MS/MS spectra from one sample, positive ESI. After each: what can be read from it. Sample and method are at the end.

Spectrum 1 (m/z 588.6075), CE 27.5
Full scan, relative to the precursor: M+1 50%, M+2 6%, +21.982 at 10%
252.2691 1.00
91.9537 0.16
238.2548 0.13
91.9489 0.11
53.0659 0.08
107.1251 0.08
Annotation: Tentative formulas, best first: C40H78NO+, score 0.62. Assuming C40H78NO+: fragments: 252.2691 C17H34N+, 238.2548 C16H32N+. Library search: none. tR 17.4 min.

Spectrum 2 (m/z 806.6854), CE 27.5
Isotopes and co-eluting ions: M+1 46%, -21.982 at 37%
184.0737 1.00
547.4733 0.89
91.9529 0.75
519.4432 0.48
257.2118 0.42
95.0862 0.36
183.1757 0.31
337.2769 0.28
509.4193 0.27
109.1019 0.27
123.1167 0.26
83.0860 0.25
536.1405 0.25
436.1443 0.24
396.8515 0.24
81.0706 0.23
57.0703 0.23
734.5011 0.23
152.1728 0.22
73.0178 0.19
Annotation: By mass alone: 109.1019 C8H13+, 95.0862 C7H11+, 83.0860 C6H11+, 81.0706 C6H9+, 57.0703 C4H9+. No formula scored well. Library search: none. tR 17.6 min.

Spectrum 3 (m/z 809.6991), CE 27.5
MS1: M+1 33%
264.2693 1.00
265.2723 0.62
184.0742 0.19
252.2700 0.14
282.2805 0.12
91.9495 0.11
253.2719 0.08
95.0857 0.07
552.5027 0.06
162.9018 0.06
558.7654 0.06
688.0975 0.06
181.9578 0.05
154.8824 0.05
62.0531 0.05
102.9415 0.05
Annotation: A weak lead: HexCer 43:1;O2, C49H95NO8, [M+H-H2O]+. What was isolated is the M+1 isotope of that ion. Confidence 0.66. tR 17.5 min.

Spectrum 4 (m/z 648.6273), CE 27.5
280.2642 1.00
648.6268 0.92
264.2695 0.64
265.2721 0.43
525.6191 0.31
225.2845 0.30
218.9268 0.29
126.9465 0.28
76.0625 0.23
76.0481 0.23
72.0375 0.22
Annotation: Ion formula probably C42H82NO3+. tR 17.6 min.

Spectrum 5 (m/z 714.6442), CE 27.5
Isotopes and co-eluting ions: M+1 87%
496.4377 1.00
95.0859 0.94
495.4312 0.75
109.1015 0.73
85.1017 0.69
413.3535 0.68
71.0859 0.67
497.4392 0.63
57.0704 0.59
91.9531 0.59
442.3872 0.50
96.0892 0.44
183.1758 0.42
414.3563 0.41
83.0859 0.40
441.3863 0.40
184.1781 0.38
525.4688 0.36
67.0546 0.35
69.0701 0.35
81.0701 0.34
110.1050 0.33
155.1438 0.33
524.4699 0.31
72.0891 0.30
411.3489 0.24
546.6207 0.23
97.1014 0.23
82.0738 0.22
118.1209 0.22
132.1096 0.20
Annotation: By mass alone: 109.1015 C8H13+, 97.1014 C7H13+, 95.0859 C7H11+, 85.1017 C6H13+, 83.0859 C6H11+, 81.0701 C6H9+, 71.0859 C5H11+, 69.0701 C5H9+, 67.0546 C5H7+, 57.0704 C4H9+. Tentative formulas, best first: C46H84NO4+, score 0.21. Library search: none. tR 17.7 min.

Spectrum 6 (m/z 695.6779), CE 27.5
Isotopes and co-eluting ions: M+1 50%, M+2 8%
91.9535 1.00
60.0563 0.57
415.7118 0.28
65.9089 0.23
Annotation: Reads as inorganic or metal-containing ion. Confidence 0.65. tR 17.4 min.

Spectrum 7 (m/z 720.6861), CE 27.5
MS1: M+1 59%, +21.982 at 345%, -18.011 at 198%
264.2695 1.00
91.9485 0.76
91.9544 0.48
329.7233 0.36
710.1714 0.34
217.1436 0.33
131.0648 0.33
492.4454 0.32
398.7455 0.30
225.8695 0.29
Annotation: Ion formula probably C46H90NO4+. This ion alone may not settle the call. Some main peaks are unassigned, so the spectrum may be mixed. tR 17.4 min.

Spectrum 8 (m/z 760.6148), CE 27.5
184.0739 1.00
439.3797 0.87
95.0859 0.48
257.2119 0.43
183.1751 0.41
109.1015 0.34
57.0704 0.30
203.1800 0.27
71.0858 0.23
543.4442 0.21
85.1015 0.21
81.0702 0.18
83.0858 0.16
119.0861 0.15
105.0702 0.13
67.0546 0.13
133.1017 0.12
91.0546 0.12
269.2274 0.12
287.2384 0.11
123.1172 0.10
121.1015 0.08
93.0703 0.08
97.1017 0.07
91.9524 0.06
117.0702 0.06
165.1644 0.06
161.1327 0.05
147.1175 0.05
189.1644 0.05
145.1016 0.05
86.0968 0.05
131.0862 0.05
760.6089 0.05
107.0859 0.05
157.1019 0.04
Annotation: By mass alone: 165.1644 C12H21+, 161.1327 C12H17+, 147.1175 C11H15+, 145.1016 C11H13+, 133.1017 C10H13+, 123.1172 C9H15+, 121.1015 C9H13+, 119.0861 C9H11+, 117.0702 C9H9+, 109.1015 C8H13+, 105.0702 C8H9+, 97.1017 C7H13+, 95.0859 C7H11+, 93.0703 C7H9+, 91.0546 C7H7+, 86.0968 C5H12N+, 85.1015 C6H13+, 83.0858 C6H11+, 81.0702 C6H9+, 71.0858 C5H11+, 67.0546 C5H7+, 57.0704 C4H9+. No formula scored well. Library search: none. The spectrum may be mixed. tR 17.4 min.

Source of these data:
Source: Mus musculus
Instrument: Thermo Q Exactive Orbitrap
This injection: medium: linoleic acid-enriched diet; material: blood plasma; treatment: vehicle; diet: LA; chromatography: Reversed phase; Thermo Acclaim C30 (150 x 2.1mm,3um); sample source: Plasma
Study: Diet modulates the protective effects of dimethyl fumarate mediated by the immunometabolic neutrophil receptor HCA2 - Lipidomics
